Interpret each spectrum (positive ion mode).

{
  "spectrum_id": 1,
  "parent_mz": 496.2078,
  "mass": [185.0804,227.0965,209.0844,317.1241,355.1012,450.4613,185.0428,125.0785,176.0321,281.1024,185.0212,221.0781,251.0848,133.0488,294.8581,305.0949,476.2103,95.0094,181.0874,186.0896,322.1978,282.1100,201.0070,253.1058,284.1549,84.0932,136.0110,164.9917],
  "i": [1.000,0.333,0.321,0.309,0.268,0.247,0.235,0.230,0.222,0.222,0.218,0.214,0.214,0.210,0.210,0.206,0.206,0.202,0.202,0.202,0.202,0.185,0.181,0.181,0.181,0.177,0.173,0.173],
  "label": ["C9H13O4+","","","C14H21O8+","","","C8H9O5+","","","","","","","C5H9O4+","","","","","C10H13O3+","C12H12NO+","","","","C13H17O5+","","","",""]
}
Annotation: Tentative composition C20H34NO13+. This scan alone may not settle the call. Estimated probability 0.53. RT 2.2 min.

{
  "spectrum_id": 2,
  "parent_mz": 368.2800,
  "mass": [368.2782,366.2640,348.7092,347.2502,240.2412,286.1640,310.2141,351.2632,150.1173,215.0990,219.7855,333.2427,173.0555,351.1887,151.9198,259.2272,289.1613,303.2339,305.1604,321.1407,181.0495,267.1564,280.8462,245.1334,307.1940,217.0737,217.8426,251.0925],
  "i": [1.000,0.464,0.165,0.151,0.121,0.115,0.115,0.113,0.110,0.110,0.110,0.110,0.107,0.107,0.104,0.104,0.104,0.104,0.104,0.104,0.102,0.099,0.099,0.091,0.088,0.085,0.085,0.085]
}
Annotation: Tentative composition C21H38NO4+. RT 5.1 min.

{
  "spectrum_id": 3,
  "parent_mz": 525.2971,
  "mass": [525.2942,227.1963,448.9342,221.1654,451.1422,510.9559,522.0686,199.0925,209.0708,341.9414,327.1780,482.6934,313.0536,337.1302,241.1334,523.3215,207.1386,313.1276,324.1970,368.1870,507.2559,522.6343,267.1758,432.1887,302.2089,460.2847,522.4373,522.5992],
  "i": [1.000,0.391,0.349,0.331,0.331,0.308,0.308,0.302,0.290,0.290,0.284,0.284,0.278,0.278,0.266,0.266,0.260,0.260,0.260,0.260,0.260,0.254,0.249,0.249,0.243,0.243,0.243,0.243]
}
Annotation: Tentative composition C26H47NaO7P+. Another ion of the same compound would help confirm this. Much of the strong signal is not assigned to this ion. RT 5.7 min.

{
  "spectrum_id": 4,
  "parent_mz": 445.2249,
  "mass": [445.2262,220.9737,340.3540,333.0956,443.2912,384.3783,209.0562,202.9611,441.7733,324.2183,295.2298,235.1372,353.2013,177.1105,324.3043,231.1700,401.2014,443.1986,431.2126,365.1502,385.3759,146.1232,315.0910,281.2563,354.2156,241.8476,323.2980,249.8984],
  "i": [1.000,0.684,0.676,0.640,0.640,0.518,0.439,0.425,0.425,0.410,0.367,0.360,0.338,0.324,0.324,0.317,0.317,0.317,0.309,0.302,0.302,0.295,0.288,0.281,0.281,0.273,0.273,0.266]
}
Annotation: Tentatively Docusate, CCCCC(CC)COC(=O)CC(C(=O)OCC(CC)CCCC)S(=O)(=O)O (C20H38O7S, [M+Na]+). RT 6.5 min.

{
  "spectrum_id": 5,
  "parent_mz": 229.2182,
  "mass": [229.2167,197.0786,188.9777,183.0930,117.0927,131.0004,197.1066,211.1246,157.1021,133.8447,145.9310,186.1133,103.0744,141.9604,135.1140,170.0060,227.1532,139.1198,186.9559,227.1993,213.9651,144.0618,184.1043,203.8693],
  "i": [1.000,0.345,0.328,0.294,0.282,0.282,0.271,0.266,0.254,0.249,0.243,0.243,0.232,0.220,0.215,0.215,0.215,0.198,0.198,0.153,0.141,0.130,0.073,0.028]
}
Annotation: Tentative composition C14H29O2+. This scan alone may not settle the call. Much of the strong signal is not assigned to this ion. RT 7.2 min.

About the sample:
Organism or sample type: Homo sapiens
Instrument: maXis
Extract: ethanol-water (1:1)
Clinical group: healthy
Method: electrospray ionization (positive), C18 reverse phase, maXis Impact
Material: skin swab
Data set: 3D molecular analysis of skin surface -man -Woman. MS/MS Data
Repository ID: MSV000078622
